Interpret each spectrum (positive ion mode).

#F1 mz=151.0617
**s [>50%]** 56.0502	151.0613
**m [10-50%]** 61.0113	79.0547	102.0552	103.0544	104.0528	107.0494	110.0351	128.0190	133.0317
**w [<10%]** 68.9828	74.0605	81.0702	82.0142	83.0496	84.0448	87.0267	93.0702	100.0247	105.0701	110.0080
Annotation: Ion formula C6H7N4O+; adduct and structure open. Elutes at 41 s.

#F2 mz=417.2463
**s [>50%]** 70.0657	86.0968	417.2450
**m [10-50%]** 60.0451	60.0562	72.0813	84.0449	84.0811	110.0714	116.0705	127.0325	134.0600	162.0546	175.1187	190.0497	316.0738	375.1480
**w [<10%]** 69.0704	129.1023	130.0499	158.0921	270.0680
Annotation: Ion C17H33N6O6+, likely [M+H]+ of C17H32N6O6; structure open. Estimated probability 0.75. Elutes at 44 s.
Peak formulas, by exact mass: 60.0451: C2H6NO+; 69.0704: C5H9+; 70.0657: C4H8N+; 72.0813: C4H10N+; 84.0449: C4H6NO+; 84.0811: C5H10N+; 86.0968: C5H12N+; 110.0714: C5H8N3+; 116.0705: C5H10NO2+; 129.1023: C6H13N2O+; 130.0499: C5H8NO3+; 134.0600: C8H8NO+; 158.0921: C6H12N3O2+; 162.0546: C9H8NO2+; 175.1187: C6H15N4O2+; 190.0497: C10H8NO3+; 417.2450: precursor

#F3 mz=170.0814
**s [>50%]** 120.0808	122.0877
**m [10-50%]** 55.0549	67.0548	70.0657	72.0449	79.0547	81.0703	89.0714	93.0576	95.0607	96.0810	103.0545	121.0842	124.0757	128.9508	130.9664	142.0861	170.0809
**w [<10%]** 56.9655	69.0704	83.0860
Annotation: Ion formula probably C8H12NO3+. This scan alone may not settle the call. Elutes at 42 s.

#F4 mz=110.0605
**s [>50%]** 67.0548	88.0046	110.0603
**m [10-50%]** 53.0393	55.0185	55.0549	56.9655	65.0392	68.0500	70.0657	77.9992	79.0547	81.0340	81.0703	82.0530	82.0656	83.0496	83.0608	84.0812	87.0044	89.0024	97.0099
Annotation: Ion formula probably C6H8NO+. This scan alone may not settle the call. Elutes at 41 s.

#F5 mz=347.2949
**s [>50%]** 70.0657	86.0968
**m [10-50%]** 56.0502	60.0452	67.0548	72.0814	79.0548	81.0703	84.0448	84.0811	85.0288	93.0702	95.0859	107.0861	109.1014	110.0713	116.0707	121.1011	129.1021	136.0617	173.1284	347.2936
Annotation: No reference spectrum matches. No confident formula. Small ions: 121.1011 C9H13+, 116.0707 C5H10NO2+, 110.0713 C5H8N3+, 109.1014 C8H13+, 107.0861 C8H11+, 95.0859 C7H11+, 93.0702 C7H9+, 86.0968 C5H12N+, 85.0288 C4H5O2+, 84.0811 C5H10N+, 84.0448 C4H6NO+, 81.0703 C6H9+, 79.0548 C6H7+, 72.0814 C4H10N+, 70.0657 C4H8N+, 67.0548 C5H7+, 60.0452 C2H6NO+, 56.0502 C3H6N+. Commonly read as 110.0713 (histidine immonium), 86.0968 (leucine or isoleucine immonium), 84.0811 (lysine or pipecolate immonium), though other structures fit. Elutes at 45 s.

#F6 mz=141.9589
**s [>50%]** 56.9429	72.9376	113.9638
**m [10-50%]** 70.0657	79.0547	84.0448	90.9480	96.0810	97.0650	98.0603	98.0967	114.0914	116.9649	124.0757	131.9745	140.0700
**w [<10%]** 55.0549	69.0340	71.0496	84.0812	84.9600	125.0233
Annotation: Reads as iron adduct ion (FeC3H4NO2+). Estimated probability 0.97. Elutes at 43 s.

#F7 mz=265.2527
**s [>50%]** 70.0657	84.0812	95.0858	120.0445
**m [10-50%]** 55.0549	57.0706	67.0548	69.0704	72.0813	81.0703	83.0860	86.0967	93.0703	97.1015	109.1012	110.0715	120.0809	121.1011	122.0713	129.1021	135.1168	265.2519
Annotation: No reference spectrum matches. No confident formula. Small ions: 135.1168 C10H15+, 121.1011 C9H13+, 109.1012 C8H13+, 97.1015 C7H13+, 95.0858 C7H11+, 93.0703 C7H9+, 83.0860 C6H11+, 81.0703 C6H9+, 69.0704 C5H9+, 67.0548 C5H7+, 57.0706 C4H9+, 55.0549 C4H7+. Elutes at 42 s.

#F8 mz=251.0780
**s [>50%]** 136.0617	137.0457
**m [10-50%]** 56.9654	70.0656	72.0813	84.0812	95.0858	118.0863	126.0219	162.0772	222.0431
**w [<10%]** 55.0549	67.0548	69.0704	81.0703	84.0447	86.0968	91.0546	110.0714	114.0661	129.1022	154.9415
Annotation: Ion formula probably C10H11N4O4+. This scan alone may not settle the call. Elutes at 43 s.

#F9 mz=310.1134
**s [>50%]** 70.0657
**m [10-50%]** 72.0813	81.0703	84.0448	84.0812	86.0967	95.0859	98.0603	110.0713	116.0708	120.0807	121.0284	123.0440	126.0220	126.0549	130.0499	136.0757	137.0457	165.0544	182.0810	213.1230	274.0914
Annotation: [M+H]+ of C11H19NO9; best candidate, uncertain: N-acetylneuraminate, CC(=O)NC1C(O)CC(O)(C(=O)O)OC1C(O)C(O)CO. Estimated probability 0.64. Elutes at 45 s.
Possible structures for C11H19NO9 [M+H]+ (probability): N-acetylneuraminate, CC(=O)NC1C(O)CC(O)(C(=O)O)OC1C(O)C(O)CO, p=0.64; Aceneuramic acid, CC(=O)NC(C(O)CC(=O)C(=O)O)C(O)C(O)C(O)CO, p=0.09; something else, p=0.27
Peak formulas, by exact mass: 70.0657: C4H8N+; 72.0813: C4H10N+; 81.0703: C6H9+; 84.0448: C4H6NO+; 84.0812: C5H10N+; 86.0967: C5H12N+; 95.0859: C7H11+; 98.0603: C5H8NO+; 116.0708: C5H10NO2+ loss of C6H10O7; 120.0807: C8H10N+ loss of C3H10O9; 121.0284: C7H5O2+ loss of C4H15NO7; 123.0440: C7H7O2+ loss of C4H13NO7; 126.0549: C6H8NO2+ loss of C5H12O7; 130.0499: C5H8NO3+ loss of C6H12O6; 136.0757: C8H10NO+ loss of C3H10O8; 165.0544: C9H9O3+ loss of C2H11NO6; 182.0810: C9H12NO3+ loss of C2H8O6; 274.0914: C11H16NO7+ loss of 2 H2O

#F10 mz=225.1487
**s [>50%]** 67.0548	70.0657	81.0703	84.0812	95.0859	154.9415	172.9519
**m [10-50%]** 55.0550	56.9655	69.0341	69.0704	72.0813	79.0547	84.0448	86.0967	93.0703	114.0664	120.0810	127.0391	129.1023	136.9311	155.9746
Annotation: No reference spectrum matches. No confident formula. Small ions: 95.0859 C7H11+, 93.0703 C7H9+, 86.0967 C5H12N+, 81.0703 C6H9+, 79.0547 C6H7+, 72.0813 C4H10N+, 69.0704 C5H9+, 69.0341 C4H5O+, 67.0548 C5H7+, 55.0550 C4H7+. Commonly read as 86.0967 (leucine or isoleucine immonium), though other structures fit. Elutes at 45 s.

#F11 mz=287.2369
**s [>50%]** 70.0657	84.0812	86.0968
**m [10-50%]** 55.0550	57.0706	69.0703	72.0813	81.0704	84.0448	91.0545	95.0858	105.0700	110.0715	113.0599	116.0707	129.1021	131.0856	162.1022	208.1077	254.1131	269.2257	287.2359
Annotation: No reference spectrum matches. No confident formula. Neutral losses: H2O to 269.2257. Small ions: 131.0856 C10H11+, 105.0700 C8H9+, 95.0858 C7H11+, 91.0545 C7H7+, 86.0968 C5H12N+, 84.0812 C5H10N+, 84.0448 C4H6NO+, 81.0704 C6H9+, 72.0813 C4H10N+, 70.0657 C4H8N+, 69.0703 C5H9+, 57.0706 C4H9+, 55.0550 C4H7+. Commonly read as 86.0968 (leucine or isoleucine immonium), 84.0812 (lysine or pipecolate immonium), 84.0448 (glutamate or glutamine fragment), though other structures fit. Elutes at 45 s.

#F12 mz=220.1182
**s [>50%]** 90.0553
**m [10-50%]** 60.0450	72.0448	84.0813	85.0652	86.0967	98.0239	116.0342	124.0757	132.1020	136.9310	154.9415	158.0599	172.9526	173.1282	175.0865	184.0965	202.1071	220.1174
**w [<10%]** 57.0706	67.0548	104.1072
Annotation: [M+H]+ of C9H17NO5, probably pantothenic acid, CC(C)(CO)C(O)C(=O)NCCC(=O)O. Estimated probability 0.81. Elutes at 45 s.
Possible structures for C9H17NO5 [M+H]+ (probability): pantothenic acid, CC(C)(CO)C(O)C(=O)NCCC(=O)O, p=0.81; CC(C)(CO)C(O)C(=O)OCCC(N)=O, p=0.04; 3-[(2,4-dihydroxy-4-methylpentanoyl)amino]propanoic acid, CC(C)(O)CC(O)C(=O)NCCC(=O)O, p=0.03; something else, p=0.12
Peak formulas, by exact mass: 57.0706: C4H9+ loss of C5H9NO5; 60.0450: C2H6NO+ loss of C7H12O4; 67.0548: C5H7+ loss of C4H11NO5; 72.0448: C3H6NO+ loss of C6H12O4; 84.0813: C5H10N+ loss of C4H8O5; 85.0652: C5H9O+ loss of C4H9NO4; 86.0967: C5H12N+ loss of C4H6O5; 90.0553: C3H8NO2+ loss of C6H10O3; 98.0239: C4H4NO2+ loss of C5H14O3; 104.1072: C5H14NO+ loss of C4H4O4; 116.0342: C4H6NO3+ loss of C5H12O2; 124.0757: C7H10NO+ loss of C2H8O4; 132.1020: C6H14NO2+ loss of C3H4O3; 184.0965: C9H14NO3+ loss of 2 H2O; 202.1071: C9H16NO4+ loss of H2O; 220.1174: precursor

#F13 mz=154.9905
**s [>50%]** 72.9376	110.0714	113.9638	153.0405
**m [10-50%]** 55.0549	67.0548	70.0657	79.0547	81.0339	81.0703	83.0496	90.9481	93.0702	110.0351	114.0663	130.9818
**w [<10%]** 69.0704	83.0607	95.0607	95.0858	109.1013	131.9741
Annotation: Reads as iron adduct ion (FeC4H7N2O+). Estimated probability 0.94. Elutes at 42 s.

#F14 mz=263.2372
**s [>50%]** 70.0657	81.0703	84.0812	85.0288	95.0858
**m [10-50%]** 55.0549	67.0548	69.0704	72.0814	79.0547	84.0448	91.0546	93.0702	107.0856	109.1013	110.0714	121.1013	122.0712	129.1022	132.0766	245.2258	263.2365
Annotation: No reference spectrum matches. No confident formula. Neutral losses: H2O to 245.2258. Small ions: 121.1013 C9H13+, 109.1013 C8H13+, 107.0856 C8H11+, 95.0858 C7H11+, 93.0702 C7H9+, 91.0546 C7H7+, 81.0703 C6H9+, 79.0547 C6H7+, 69.0704 C5H9+, 67.0548 C5H7+, 55.0549 C4H7+. Commonly read as 91.0546 (benzyl or tropylium), though other structures fit. Elutes at 43 s.

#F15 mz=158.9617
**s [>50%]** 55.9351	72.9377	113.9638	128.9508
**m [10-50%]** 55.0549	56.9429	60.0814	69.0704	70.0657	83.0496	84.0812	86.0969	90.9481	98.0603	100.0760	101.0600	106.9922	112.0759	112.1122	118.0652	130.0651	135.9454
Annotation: Reads as inorganic or metal-containing ion. Estimated probability 0.80. Elutes at 42 s.

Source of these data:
Source: Mus musculus
MS platform: Q Exactive Plus
Intestine segment position: C
Material: large intestine tissue
Treatment: benznidazole
Health: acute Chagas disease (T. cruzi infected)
Time: 10 days of treatment
Study: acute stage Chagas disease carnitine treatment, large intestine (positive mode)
